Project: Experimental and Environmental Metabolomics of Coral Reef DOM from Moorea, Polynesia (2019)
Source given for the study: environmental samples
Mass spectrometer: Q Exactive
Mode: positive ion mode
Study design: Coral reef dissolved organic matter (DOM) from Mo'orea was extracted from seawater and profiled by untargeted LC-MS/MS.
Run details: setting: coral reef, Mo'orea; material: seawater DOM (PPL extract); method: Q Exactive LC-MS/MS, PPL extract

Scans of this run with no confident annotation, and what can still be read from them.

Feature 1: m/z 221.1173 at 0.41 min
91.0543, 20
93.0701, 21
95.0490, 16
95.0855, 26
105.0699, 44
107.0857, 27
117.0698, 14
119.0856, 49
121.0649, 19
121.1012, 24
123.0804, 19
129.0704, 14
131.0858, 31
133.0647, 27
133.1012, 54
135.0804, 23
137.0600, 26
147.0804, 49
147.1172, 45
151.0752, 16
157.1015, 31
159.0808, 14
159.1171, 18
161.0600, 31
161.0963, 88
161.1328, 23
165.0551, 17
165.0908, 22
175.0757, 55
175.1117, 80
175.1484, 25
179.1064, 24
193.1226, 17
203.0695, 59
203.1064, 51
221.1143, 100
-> Losses from the precursor: H2O to 203.1064, CH2O2 to 175.1117, C2H6O to 175.0757, C2H4O2 to 161.0963. Low-mass fragments fit 161.1328 C12H17+, 159.1171 C12H15+, 157.1015 C12H13+, 147.1172 C11H15+, 137.0600 C8H9O2+, 135.0804 C9H11O+, 133.1012 C10H13+, 131.0858 C10H11+, 129.0704 C10H9+, 123.0804 C8H11O+, 121.1012 C9H13+, 121.0649 C8H9O+, 119.0856 C9H11+, 117.0698 C9H9+, 107.0857 C8H11+, 105.0699 C8H9+, 95.0855 C7H11+, 95.0490 C6H7O+, 93.0701 C7H9+, 91.0543 C7H7+. Commonly read as 91.0543 (benzyl or tropylium), though other structures fit.

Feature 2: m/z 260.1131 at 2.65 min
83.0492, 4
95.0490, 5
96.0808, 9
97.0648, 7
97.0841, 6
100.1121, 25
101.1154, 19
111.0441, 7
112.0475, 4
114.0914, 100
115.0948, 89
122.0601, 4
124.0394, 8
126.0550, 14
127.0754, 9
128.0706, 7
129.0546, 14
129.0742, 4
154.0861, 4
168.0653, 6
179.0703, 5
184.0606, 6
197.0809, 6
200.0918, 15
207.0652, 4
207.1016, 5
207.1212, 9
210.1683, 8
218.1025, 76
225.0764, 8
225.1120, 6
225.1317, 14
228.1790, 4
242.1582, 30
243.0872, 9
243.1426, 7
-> Tentative composition C11H18NO6+.
Peak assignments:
  243.0872 = C11H15O6+
  225.0764 = C11H13O5+
  218.1025 = C9H16NO5+
  207.0652 = C11H11O4+
  200.0918 = C9H14NO4+
  197.0809 = C10H13O4+
  184.0606 = C8H10NO4+
  179.0703 = C10H11O3+
  168.0653 = C8H10NO3+
  129.0546 = C6H9O3+
  128.0706 = C6H10NO2+
  127.0754 = C7H11O2+
  126.0550 = C6H8NO2+
  124.0394 = C6H6NO2+
  122.0601 = C7H8NO+
  114.0914 = C6H12NO+
  111.0441 = C6H7O2+
  100.1121 = C6H14N+
  97.0648 = C6H9O+
  96.0808 = C6H10N+
  95.0490 = C6H7O+
  83.0492 = C5H7O+

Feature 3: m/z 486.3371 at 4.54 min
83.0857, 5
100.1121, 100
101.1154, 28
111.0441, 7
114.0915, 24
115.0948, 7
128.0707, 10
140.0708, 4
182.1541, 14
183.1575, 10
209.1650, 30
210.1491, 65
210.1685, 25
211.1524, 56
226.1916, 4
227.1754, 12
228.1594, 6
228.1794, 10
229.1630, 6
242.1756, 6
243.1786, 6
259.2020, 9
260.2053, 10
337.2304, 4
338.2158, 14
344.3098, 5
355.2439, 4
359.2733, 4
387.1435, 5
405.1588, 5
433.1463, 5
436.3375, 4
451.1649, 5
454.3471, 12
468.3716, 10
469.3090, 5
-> Ion C24H45N4O6+, likely [M+H]+ of C24H44N4O6; structure open. The selected precursor is its M+1 isotope peak.

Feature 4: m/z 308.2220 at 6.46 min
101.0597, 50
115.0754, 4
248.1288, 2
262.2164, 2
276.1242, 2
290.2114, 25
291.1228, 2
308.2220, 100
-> Ion C18H30NO3+, likely [M+H]+ of C18H29NO3; structure open.
Peak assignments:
  308.2220 = C18H30NO3+ precursor
  290.2114 = C18H28NO2+
  262.2164 = C17H28NO+
  115.0754 = C6H11O2+
  101.0597 = C5H9O2+

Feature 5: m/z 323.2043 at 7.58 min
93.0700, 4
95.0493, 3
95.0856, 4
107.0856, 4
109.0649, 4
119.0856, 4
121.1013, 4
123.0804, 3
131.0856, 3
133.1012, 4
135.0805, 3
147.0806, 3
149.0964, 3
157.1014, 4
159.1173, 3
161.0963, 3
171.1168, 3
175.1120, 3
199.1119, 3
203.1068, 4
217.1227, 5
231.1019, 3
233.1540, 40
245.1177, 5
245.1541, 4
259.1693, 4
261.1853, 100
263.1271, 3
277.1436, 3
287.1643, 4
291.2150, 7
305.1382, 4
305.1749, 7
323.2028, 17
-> Ranked ion formulas (unconfirmed): C19H31O2S+ (80% of fragment height). If C19H31O2S+: main product ions: 261.1853 C17H25O2+, 233.1540 C15H21O2+, 217.1227 C14H17O2+, 203.1068 C13H15O2+, 133.1012 C10H13+, 121.1013 C9H13+, 119.0856 C9H11+, 107.0856 C8H11+.

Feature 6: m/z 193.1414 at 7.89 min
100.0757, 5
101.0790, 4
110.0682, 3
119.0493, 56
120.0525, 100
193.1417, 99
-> Ion formula C12H18NO+; adduct and structure open. The selected precursor is its M+1 isotope peak.

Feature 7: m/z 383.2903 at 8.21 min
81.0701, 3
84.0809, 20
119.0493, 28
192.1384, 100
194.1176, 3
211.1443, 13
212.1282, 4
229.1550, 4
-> Tentative composition C21H39N2O4+. A better scan would help confirm this.
Peak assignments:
  211.1443 = C11H19N2O2+
  192.1384 = C12H18NO+
  119.0493 = C8H7O+
  84.0809 = C5H10N+

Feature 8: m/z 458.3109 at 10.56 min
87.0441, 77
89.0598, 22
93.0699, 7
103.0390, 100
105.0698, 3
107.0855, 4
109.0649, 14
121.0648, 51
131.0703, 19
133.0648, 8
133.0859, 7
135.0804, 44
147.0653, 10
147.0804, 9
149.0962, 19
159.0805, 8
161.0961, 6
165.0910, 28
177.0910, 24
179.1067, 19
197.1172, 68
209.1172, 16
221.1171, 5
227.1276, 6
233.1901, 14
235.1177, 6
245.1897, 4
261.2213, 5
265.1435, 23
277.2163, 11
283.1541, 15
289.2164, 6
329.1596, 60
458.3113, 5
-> Ion C24H44NO7+, likely [M+NH4]+ of C24H40O7; structure open.
Peak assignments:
  458.3113 = C24H44NO7+ precursor
  329.1596 = C16H25O7+
  283.1541 = C15H23O5+
  277.2163 = C18H29O2+
  261.2213 = C18H29O+
  235.1177 = C10H19O6+
  233.1901 = C16H25O+
  227.1276 = C12H19O4+
  221.1171 = C13H17O3+
  209.1172 = C12H17O3+
  197.1172 = C11H17O3+
  179.1067 = C11H15O2+
  177.0910 = C11H13O2+
  165.0910 = C10H13O2+
  161.0961 = C11H13O+
  159.0805 = C11H11O+
  149.0962 = C10H13O+
  147.0804 = C10H11O+
  147.0653 = C6H11O4+
  135.0804 = C9H11O+
  133.0648 = C9H9O+
  131.0703 = C6H11O3+
  121.0648 = C8H9O+
  109.0649 = C7H9O+
  103.0390 = C4H7O3+
  93.0699 = C7H9+
  87.0441 = C4H7O2+
Possible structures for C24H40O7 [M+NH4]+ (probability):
  12% CC(C)(C)CC(C)(C)c1ccc(OCCOCCOCCOCCOCC(=O)O)cc1 (in silico)
  10% CCCCCC(C)(C)c1ccc(OCCOCCOCCOCCOCC(=O)O)cc1
  78% not listed

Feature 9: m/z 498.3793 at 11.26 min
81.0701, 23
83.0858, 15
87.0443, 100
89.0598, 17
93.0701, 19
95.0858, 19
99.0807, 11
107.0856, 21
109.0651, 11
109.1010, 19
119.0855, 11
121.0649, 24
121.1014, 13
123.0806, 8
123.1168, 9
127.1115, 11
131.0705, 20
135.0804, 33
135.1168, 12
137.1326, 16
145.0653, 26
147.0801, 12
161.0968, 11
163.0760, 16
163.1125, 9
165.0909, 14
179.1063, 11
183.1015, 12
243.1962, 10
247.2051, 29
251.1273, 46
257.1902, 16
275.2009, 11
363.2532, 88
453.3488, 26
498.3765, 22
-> Ion C28H52NO6+, likely [M+NH4]+ of C28H48O6; structure open. A better scan would help confirm this.
Peak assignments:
  498.3765 = C28H52NO6+ precursor
  257.1902 = C18H25O+
  251.1273 = C14H19O4+
  247.2051 = C17H27O+
  243.1962 = C14H27O3+
  183.1015 = C10H15O3+
  179.1063 = C11H15O2+
  165.0909 = C10H13O2+
  163.1125 = C11H15O+
  163.0760 = C10H11O2+
  161.0968 = C11H13O+
  147.0801 = C10H11O+
  145.0653 = C10H9O+
  137.1326 = C10H17+
  135.1168 = C10H15+
  135.0804 = C9H11O+
  131.0705 = C6H11O3+
  127.1115 = C8H15O+
  123.1168 = C9H15+
  123.0806 = C8H11O+
  121.1014 = C9H13+
  121.0649 = C8H9O+
  119.0855 = C9H11+
  109.1010 = C8H13+
  109.0651 = C7H9O+
  107.0856 = C8H11+
  99.0807 = C6H11O+
  95.0858 = C7H11+
  93.0701 = C7H9+
  87.0443 = C4H7O2+
  83.0858 = C6H11+
  81.0701 = C6H9+

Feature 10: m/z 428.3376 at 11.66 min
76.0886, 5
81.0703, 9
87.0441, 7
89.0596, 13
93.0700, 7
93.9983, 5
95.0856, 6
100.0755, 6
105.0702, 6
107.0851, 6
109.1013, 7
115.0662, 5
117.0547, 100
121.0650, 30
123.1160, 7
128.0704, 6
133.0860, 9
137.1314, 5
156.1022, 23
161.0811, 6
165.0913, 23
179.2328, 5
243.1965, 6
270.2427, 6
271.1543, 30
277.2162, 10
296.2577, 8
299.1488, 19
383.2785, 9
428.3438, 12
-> Tentative composition C24H46NO5+. This spectrum alone may not be enough to confirm it.
Peak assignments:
  383.2785 = C22H39O5+
  271.1543 = C14H23O5+
  270.2427 = C16H32NO2+
  243.1965 = C14H27O3+
  165.0913 = C10H13O2+
  161.0811 = C7H13O4+
  156.1022 = C8H14NO2+
  123.1160 = C9H15+
  121.0650 = C8H9O+
  117.0547 = C5H9O3+
  109.1013 = C8H13+
  107.0851 = C8H11+
  105.0702 = C8H9+
  95.0856 = C7H11+
  93.0700 = C7H9+
  87.0441 = C4H7O2+
  81.0703 = C6H9+

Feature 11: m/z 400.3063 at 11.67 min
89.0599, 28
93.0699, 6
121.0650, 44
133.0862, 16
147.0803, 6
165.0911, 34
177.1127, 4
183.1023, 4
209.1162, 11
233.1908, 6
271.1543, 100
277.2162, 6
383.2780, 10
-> [M+NH4]+ of C22H38O5, probably Triton X-45(n=4), CC(C)(C)CC(C)(C)c1ccc(OCCOCCOCCOCCO)cc1. Likely class: Benzene and substituted derivatives.
Peak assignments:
  271.1543 = C14H23O5+
  183.1023 = C10H15O3+
  165.0911 = C10H13O2+
  147.0803 = C10H11O+
  121.0650 = C8H9O+
  93.0699 = C7H9+
Possible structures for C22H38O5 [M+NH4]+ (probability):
  79% Triton X-45(n=4), CC(C)(C)CC(C)(C)c1ccc(OCCOCCOCCOCCO)cc1
  21% not listed
